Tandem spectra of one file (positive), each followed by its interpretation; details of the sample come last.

MsmsSpectrum(Id=1, PrecursorMz=872.5408, ChargeState="1+", Mz=[87.0439,89.0595,107.0707,131.0704,133.0858,177.1125], y=[0.27,1.00,0.05,0.04,0.52,0.05], ann=["C4H7O2+","C4H9O2+","C4H11O3+","C6H11O3+","C6H13O3+","C8H17O4+"])
Assignment: [M+NH4]+ of C38H78O20, probably OCCOCCOCCOCCOCCOCCOCCOCCOCCOCCOCCOCCOCCOCCOCCOCCOCCOCCOCCO. Likely class: Organooxygen compounds. Observed at 524 s.
Ranked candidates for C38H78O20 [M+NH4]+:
  OCCOCCOCCOCCOCCOCCOCCOCCOCCOCCOCCOCCOCCOCCOCCOCCOCCOCCOCCO 72%
  other 28%

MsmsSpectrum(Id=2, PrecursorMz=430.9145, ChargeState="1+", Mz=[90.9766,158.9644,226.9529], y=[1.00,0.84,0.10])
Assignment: Reads as salt cluster ion (C6H6O12Na7+). Observed at 45 s.

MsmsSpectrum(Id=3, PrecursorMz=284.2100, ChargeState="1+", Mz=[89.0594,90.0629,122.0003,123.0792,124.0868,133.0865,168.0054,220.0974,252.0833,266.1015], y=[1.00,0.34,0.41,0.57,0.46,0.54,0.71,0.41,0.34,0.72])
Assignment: Fragments with one fitting formula: 124.0868 C6H10N3+. Formula: undetermined. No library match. Observed at 66 s.

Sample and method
Source given for the study: environmental samples
Mass spectrometer: Q Exactive
Preparation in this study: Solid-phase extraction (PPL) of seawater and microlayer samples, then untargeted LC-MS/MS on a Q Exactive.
Material: total organic matter
Setting: seaspray mesocosm
Extract: solid-phase extraction (PPL)
Project: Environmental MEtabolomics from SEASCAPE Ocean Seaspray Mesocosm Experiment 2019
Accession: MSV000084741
